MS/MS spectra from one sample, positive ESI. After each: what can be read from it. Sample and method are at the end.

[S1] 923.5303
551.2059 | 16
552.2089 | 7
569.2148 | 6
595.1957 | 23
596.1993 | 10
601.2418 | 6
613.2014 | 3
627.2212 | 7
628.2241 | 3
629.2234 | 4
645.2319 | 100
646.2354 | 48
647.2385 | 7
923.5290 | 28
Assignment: Ion C55H72N4NaO7+, likely [M+Na]+ of C55H72N4O7; structure open. Likely class: Tetrapyrroles and derivatives. Another ion of the same compound would help confirm this. Confidence 0.83. Retention time: 394 s.
Annotated peaks: 595.1957 = C34H28N4NaO5+; 627.2212 = C35H32N4NaO6+; 923.5290 = C55H72N4NaO7+ precursor

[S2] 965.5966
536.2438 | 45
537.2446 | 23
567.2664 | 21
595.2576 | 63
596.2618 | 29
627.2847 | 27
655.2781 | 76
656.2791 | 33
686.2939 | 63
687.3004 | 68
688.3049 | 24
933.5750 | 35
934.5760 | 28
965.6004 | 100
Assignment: Precursor loses CH4O to 933.5750. Retention time: 397 s.

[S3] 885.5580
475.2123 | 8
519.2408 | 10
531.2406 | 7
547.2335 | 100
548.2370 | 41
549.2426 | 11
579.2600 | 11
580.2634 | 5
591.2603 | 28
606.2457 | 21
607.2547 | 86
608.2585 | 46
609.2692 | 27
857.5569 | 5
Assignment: Ion C55H73N4O6+, likely [M+H]+ of C55H72N4O6; structure open. Likely class: Tetrapyrroles and derivatives. This scan alone may not settle the call. Confidence 0.76. Retention time: 397 s.
Annotated peaks: 519.2408 = C32H31N4O3+; 531.2406 = C33H31N4O3+; 547.2335 = C33H31N4O4+; 579.2600 = C34H35N4O5+; 591.2603 = C35H35N4O5+; 606.2457 = C35H34N4O6+•; 607.2547 = C35H35N4O6+; 609.2692 = C35H37N4O6+; 857.5569 = C54H73N4O5+ loss of CO
Candidates for C55H72N4O6 [M+H]+, with the chance of each: 0.30 C=CC1=C(C)C2=NC1=CC1=NC(=C(CC)C1=CO)C=c1[nH]c3c(c1C)C(=O)C(C(=O)OC)C=3C1=NC(=C2)C(C)C1CCC(=O)OCC=C(C)CCCC(C)CCCC(C)CCCC(C)C; 0.05 C=CC1=C(C)C2=NC1=CC1=NC(=CC3=NC4=C(C5=NC(=C2)C(C)C5CCC(=O)OCC=C(C)CCCC(C)CCCC(C)CCCC(C)C)C(O)(C(=O)OC)C(=O)C4=C3C)C(CC)=C1C; 0.03 C=CC1=C2C=C3N=C(C=c4[nH]c5c(c4C)C(=O)C(C(=O)OC)C=5C4=NC(=CC(=N2)C1=CO)C(C)C4CCC(=O)OCC=C(C)CCCC(C)CCCC(C)CCCC(C)C)C(CC)=C3C; 0.62 something else

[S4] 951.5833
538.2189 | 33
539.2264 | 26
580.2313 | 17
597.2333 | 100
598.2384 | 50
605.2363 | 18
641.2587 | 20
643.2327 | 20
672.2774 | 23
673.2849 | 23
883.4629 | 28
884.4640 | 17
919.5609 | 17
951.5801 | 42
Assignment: Precursor loses CH4O to 919.5609. Retention time: 398 s.

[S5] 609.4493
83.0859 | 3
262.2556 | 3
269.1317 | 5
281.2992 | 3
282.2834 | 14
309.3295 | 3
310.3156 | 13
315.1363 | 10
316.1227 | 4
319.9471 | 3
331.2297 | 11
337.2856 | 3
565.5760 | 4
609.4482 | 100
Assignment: Tentative composition C37H62NaO5+. Another ion of the same compound would help confirm this. Retention time: 398 s.

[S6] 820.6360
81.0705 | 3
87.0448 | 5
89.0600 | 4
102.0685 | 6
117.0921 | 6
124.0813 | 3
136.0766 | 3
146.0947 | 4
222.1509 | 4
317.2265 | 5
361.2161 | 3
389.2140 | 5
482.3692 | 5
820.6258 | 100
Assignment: By mass alone: 136.0766 C8H10NO+, 89.0600 C4H9O2+, 87.0448 C4H7O2+, 81.0705 C6H9+. Possible markers: 136.0766 (tyrosine immonium), 89.0600 (polyethylene glycol unit). Retention time: 398 s.

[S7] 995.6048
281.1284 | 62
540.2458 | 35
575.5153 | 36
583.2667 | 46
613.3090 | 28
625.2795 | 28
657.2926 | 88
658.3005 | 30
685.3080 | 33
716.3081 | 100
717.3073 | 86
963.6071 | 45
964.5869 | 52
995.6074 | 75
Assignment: No annotation. Retention time: 399 s.

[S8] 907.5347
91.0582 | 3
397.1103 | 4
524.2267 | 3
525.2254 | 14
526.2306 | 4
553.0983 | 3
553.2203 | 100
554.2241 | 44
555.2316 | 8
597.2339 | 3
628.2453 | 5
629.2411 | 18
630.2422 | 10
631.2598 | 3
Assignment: Tentative composition C55H72N4NaO6+. Confidence 0.51. Retention time: 400 s.
Candidates for C55H72N4O6 [M+Na]+, with the chance of each: 0.13 Pheophytin-b, C=Cc1c(C)c2cc3nc(c4c5[nH]c(cc6nc(cc1[nH]2)C(C=O)=C6CC)c(C)c5C(=O)C4C(=O)OC)C(CCC(=O)OCC=C(C)CCCC(C)CCCC(C)CCCC(C)C)C3C; 0.87 something else

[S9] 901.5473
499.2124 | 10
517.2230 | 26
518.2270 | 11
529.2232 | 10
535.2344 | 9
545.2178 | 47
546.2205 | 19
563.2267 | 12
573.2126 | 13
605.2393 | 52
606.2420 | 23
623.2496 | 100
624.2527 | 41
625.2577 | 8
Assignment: Ion C55H73N4O7+, likely [M+H]+ of C55H72N4O7; structure open. Likely class: Tetrapyrroles and derivatives. Confidence 0.89. Retention time: 400 s.
Annotated peaks: 535.2344 = C32H31N4O4+; 545.2178 = C33H29N4O4+; 563.2267 = C33H31N4O5+; 573.2126 = C34H29N4O5+; 605.2393 = C35H33N4O6+; 623.2496 = C35H35N4O7+
Candidates for C55H72N4O7 [M+H]+, with the chance of each: 0.25 C=Cc1c(C)c2cc3nc(c4c5[nH]c(cc6nc(cc1[nH]2)C(C=O)=C6CC)c(C)c5C(=O)C4(O)C(=O)OC)C(CCC(=O)OCC=C(C)CCCC(C)CCCC(C)CCCC(C)C)C3C; 0.75 something else

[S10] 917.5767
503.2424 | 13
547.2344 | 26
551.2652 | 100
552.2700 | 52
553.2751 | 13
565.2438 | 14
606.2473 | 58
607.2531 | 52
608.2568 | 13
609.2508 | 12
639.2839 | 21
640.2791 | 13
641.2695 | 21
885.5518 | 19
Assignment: Precursor loses CH4O to 885.5518. Retention time: 402 s.

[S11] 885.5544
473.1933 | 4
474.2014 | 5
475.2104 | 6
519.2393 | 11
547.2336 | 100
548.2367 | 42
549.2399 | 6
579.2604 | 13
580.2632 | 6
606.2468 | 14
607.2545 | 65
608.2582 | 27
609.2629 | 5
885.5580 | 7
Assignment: Ion C55H73N4O6+, likely [M+H]+ of C55H72N4O6; structure open. Likely class: Tetrapyrroles and derivatives. Confidence 0.88. Retention time: 403 s.
Annotated peaks: 473.1933 = C29H29O6+; 474.2014 = C27H28N3O5+; 519.2393 = C32H31N4O3+; 547.2336 = C33H31N4O4+; 579.2604 = C34H35N4O5+; 606.2468 = C35H34N4O6+•; 607.2545 = C35H35N4O6+; 885.5580 = C55H73N4O6+ precursor
Candidates for C55H72N4O6 [M+H]+, with the chance of each: 0.30 C=CC1=C(C)C2=NC1=CC1=NC(=C(CC)C1=CO)C=c1[nH]c3c(c1C)C(=O)C(C(=O)OC)C=3C1=NC(=C2)C(C)C1CCC(=O)OCC=C(C)CCCC(C)CCCC(C)CCCC(C)C; 0.07 C=CC1=C(C)C2=NC1=CC1=NC(=CC3=NC4=C(C5=NC(=C2)C(C)C5CCC(=O)OCC=C(C)CCCC(C)CCCC(C)CCCC(C)C)C(O)(C(=O)OC)C(=O)C4=C3C)C(CC)=C1C; 0.04 C=CC1=C2C=C3N=C(C=c4[nH]c5c(c4C)C(=O)C(C(=O)OC)C=5C4=NC(=CC(=N2)C1=CO)C(C)C4CCC(=O)OCC=C(C)CCCC(C)CCCC(C)CCCC(C)C)C(CC)=C3C; 0.59 something else

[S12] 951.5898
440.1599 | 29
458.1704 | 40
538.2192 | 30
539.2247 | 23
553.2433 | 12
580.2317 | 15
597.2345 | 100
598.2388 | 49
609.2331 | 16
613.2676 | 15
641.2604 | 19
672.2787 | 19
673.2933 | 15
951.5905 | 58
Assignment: No annotation. Retention time: 403 s.

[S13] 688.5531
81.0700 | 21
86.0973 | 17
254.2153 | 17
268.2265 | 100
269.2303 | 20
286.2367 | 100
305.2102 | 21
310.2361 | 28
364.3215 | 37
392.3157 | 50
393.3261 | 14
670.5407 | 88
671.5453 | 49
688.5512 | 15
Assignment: Formula candidates: C42H74NO6+ 0.80. Top candidate: [M+H]+ of C42H73NO6. Under C42H74NO6+: peaks explained: 670.5407 C42H72NO5+, 392.3157 C24H42NO3+, 364.3215 C23H42NO2+, 310.2361 C18H32NO3+, 305.2102 C19H29O3+, 286.2367 C16H32NO3+, 268.2265 C16H30NO2+, 86.0973 C5H12N+, 81.0700 C6H9+. Precursor loses H2O to 670.5407. Retention time: 403 s.

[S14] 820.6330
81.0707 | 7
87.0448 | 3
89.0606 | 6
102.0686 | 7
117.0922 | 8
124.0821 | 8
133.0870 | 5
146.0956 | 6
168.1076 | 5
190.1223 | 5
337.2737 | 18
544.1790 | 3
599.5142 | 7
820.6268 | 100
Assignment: A weak lead: HexCer 40:2;O3, C46H87NO9, [M+Na]+. Another ion of the same compound would help confirm this. Confidence 0.53. Retention time: 404 s.
Annotated peaks: 81.0707 = C6H9+; 87.0448 = C4H7O2+; 146.0956 = C10H12N+; 190.1223 = C12H16NO+; 337.2737 = C21H37O3+; 820.6268 = C46H87NNaO9+ precursor

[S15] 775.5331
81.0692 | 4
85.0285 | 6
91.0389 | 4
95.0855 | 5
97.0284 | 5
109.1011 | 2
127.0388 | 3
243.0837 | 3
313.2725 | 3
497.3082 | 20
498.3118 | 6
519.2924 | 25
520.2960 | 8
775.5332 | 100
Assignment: Tentative composition C43H76NaO10+. This scan alone may not settle the call. Confidence 0.76. Retention time: 405 s.
Annotated peaks: 81.0692 = C6H9+; 85.0285 = C4H5O2+; 91.0389 = C3H7O3+; 95.0855 = C7H11+; 97.0284 = C5H5O2+; 109.1011 = C8H13+; 127.0388 = C6H7O3+; 243.0837 = C9H16NaO6+; 313.2725 = C19H37O3+; 519.2924 = C27H44NaO8+; 775.5332 = C43H76NaO10+ precursor

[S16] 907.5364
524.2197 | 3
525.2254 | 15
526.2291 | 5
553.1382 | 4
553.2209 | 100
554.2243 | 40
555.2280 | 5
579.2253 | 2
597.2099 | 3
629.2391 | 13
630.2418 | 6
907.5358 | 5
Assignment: Tentative composition C55H72N4NaO6+. Confidence 0.51. Retention time: 405 s.
Candidates for C55H72N4O6 [M+Na]+, with the chance of each: 0.13 Pheophytin-b, C=Cc1c(C)c2cc3nc(c4c5[nH]c(cc6nc(cc1[nH]2)C(C=O)=C6CC)c(C)c5C(=O)C4C(=O)OC)C(CCC(=O)OCC=C(C)CCCC(C)CCCC(C)CCCC(C)C)C3C; 0.87 something else

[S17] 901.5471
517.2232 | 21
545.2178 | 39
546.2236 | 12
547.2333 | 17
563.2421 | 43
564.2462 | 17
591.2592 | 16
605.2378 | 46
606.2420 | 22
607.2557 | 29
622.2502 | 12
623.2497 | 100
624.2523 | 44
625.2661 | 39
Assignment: Ion C55H73N4O7+, likely [M+H]+ of C55H72N4O7; structure open. Likely class: Tetrapyrroles and derivatives. Confidence 0.71. Retention time: 406 s.
Annotated peaks: 545.2178 = C33H29N4O4+; 547.2333 = C33H31N4O4+; 563.2421 = C36H35O6+; 591.2592 = C35H35N4O5+; 605.2378 = C35H33N4O6+; 607.2557 = C35H35N4O6+; 623.2497 = C35H35N4O7+; 625.2661 = C35H37N4O7+
Candidates for C55H72N4O7 [M+H]+, with the chance of each: 0.14 C=Cc1c(C)c2cc3nc(c4c5[nH]c(cc6nc(cc1[nH]2)C(C=O)=C6CC)c(C)c5C(=O)C4(O)C(=O)OC)C(CCC(=O)OCC=C(C)CCCC(C)CCCC(C)CCCC(C)C)C3C; 0.04 C=CC1=C(C)C2=NC1=CC1=NC(=C(CC)C1=CO)C=c1[nH]c3c(c1C)C(=O)C(O)(C(=O)OC)C=3C1=NC(=C2)C(C)C1CCC(=O)OCC=C(C)CCCC(C)CCCC(C)CCCC(C)C; 0.82 something else

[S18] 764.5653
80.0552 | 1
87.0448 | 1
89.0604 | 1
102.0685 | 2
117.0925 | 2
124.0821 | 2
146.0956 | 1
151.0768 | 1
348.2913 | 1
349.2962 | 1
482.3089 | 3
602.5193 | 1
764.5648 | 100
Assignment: Probably HexCer 36:2;O3, C42H79NO9, as [M+Na]+. This scan alone may not settle the call. Confidence 0.83. Retention time: 407 s.
Annotated peaks: 87.0448 = C4H7O2+; 146.0956 = C10H12N+; 348.2913 = C22H38NO2+; 764.5648 = C42H79NNaO9+ precursor

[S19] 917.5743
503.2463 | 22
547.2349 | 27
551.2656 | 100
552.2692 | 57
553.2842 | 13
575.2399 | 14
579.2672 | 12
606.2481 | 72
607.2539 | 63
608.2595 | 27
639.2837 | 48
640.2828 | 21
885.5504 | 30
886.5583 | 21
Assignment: Precursor loses CH4O to 885.5504. Retention time: 408 s.

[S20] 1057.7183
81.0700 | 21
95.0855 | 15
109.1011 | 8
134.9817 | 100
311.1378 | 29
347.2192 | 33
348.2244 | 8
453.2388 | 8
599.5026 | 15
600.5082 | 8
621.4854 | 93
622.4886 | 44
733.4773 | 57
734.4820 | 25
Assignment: By mass alone: 109.1011 C8H13+, 95.0855 C7H11+, 81.0700 C6H9+. Retention time: 409 s.

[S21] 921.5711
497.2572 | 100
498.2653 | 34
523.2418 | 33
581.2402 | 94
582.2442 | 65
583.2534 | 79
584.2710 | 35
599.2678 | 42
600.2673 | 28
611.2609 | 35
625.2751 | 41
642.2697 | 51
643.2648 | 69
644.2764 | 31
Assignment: Unassigned. Retention time: 410 s.

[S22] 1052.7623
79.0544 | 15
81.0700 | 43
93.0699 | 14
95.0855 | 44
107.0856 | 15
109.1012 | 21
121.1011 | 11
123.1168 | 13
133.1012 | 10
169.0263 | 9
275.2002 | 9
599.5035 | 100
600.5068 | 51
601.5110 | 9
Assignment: By mass alone: 133.1012 C10H13+, 123.1168 C9H15+, 109.1012 C8H13+, 107.0856 C8H11+, 95.0855 C7H11+, 93.0699 C7H9+, 81.0700 C6H9+, 79.0544 C6H7+. Retention time: 411 s.

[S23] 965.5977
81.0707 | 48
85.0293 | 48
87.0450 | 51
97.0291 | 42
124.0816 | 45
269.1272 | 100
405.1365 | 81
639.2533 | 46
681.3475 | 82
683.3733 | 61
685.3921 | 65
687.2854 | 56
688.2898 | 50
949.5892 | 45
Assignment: By mass alone: 97.0291 C5H5O2+, 87.0450 C4H7O2+, 85.0293 C4H5O2+, 81.0707 C6H9+. Retention time: 413 s.

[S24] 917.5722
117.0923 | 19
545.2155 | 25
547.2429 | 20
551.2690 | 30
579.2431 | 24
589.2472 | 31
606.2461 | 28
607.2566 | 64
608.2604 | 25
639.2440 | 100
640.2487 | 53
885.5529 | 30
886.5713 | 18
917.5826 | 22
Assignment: Tentative composition C50H81N2O13+. Retention time: 414 s.

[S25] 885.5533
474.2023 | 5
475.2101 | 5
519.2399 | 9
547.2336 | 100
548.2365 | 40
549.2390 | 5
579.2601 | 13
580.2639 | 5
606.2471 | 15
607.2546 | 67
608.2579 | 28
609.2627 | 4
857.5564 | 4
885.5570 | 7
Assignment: Ion C55H73N4O6+, likely [M+H]+ of C55H72N4O6; structure open. Likely class: Tetrapyrroles and derivatives. Confidence 0.89. Retention time: 415 s.
Annotated peaks: 474.2023 = C27H28N3O5+; 519.2399 = C32H31N4O3+; 547.2336 = C33H31N4O4+; 579.2601 = C34H35N4O5+; 606.2471 = C35H34N4O6+•; 607.2546 = C35H35N4O6+; 885.5570 = C55H73N4O6+ precursor
Candidates for C55H72N4O6 [M+H]+, with the chance of each: 0.30 C=CC1=C(C)C2=NC1=CC1=NC(=C(CC)C1=CO)C=c1[nH]c3c(c1C)C(=O)C(C(=O)OC)C=3C1=NC(=C2)C(C)C1CCC(=O)OCC=C(C)CCCC(C)CCCC(C)CCCC(C)C; 0.07 C=CC1=C(C)C2=NC1=CC1=NC(=CC3=NC4=C(C5=NC(=C2)C(C)C5CCC(=O)OCC=C(C)CCCC(C)CCCC(C)CCCC(C)C)C(O)(C(=O)OC)C(=O)C4=C3C)C(CC)=C1C; 0.04 C=CC1=C2C=C3N=C(C=c4[nH]c5c(c4C)C(=O)C(C(=O)OC)C=5C4=NC(=CC(=N2)C1=CO)C(C)C4CCC(=O)OCC=C(C)CCCC(C)CCCC(C)CCCC(C)C)C(CC)=C3C; 0.59 something else

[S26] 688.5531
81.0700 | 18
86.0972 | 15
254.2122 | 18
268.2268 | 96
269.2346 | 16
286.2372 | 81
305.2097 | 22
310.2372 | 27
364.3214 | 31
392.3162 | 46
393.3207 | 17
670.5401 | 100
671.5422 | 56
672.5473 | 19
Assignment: Formula candidates: C42H74NO6+ 0.82. Top candidate: [M+H]+ of C42H73NO6. Under C42H74NO6+: assigned ions: 670.5401 C42H72NO5+, 392.3162 C24H42NO3+, 364.3214 C23H42NO2+, 310.2372 C18H32NO3+, 305.2097 C19H29O3+, 286.2372 C16H32NO3+, 268.2268 C16H30NO2+, 254.2122 C15H28NO2+, 86.0972 C5H12N+, 81.0700 C6H9+. Precursor loses H2O to 670.5401. Retention time: 417 s.

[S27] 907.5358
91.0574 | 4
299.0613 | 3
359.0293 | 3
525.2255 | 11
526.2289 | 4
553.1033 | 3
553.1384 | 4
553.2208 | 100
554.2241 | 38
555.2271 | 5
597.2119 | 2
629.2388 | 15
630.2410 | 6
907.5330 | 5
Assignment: Tentative composition C55H72N4NaO6+. Confidence 0.51. Retention time: 418 s.
Candidates for C55H72N4O6 [M+Na]+, with the chance of each: 0.13 Pheophytin-b, C=Cc1c(C)c2cc3nc(c4c5[nH]c(cc6nc(cc1[nH]2)C(C=O)=C6CC)c(C)c5C(=O)C4C(=O)OC)C(CCC(=O)OCC=C(C)CCCC(C)CCCC(C)CCCC(C)C)C3C; 0.87 something else

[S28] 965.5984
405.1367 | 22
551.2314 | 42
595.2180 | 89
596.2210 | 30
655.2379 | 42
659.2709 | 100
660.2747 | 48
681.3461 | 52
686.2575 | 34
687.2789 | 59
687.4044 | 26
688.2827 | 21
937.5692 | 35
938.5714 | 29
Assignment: Precursor loses C2H4 to 937.5692. Retention time: 419 s.

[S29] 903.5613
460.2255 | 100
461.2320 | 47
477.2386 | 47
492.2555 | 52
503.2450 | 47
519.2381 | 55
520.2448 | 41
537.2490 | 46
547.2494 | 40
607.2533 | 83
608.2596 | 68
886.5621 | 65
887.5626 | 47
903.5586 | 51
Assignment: Tentatively C=Cc1c(C)c2cc3nc(c4c5nc(cc6[nH]c(cc1[nH]2)c(C)c6CC)C(C)=C5C(=O)OC4(O)C(=O)OC)C(CCC(=O)OCC=C(C)CCCC(C)CCCC(C)CCCC(C)C)C3C or a related isomer (C55H74N4O7, [M+H]+). Likely class: Tetrapyrroles and derivatives. This scan alone may not settle the call. Confidence 0.55. Retention time: 419 s.
Annotated peaks: 477.2386 = C28H33N2O5+; 492.2555 = C33H34NO3+; 520.2448 = C29H34N3O6+; 537.2490 = C32H33N4O4+; 547.2494 = C36H35O5+; 607.2533 = C35H35N4O6+; 608.2596 = C35H36N4O6+•; 886.5621 = C55H74N4O6+•; 903.5586 = C55H75N4O7+ precursor
Candidates for C55H74N4O7 [M+H]+, with the chance of each: 0.55 C=Cc1c(C)c2cc3nc(c4c5nc(cc6[nH]c(cc1[nH]2)c(C)c6CC)C(C)=C5C(=O)OC4(O)C(=O)OC)C(CCC(=O)OCC=C(C)CCCC(C)CCCC(C)CCCC(C)C)C3C; 0.45 something else

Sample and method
Organism or sample type: Zea mays with Bacillus subtilis
Instrument: Q-Exactive
Preparation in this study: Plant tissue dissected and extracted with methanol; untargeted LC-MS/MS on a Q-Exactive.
Extract: methanol
Treatment: Bacillus subtilis inoculation
Material: corn plant tissue
Study: Corn-Bacillus Interaction V
Accession: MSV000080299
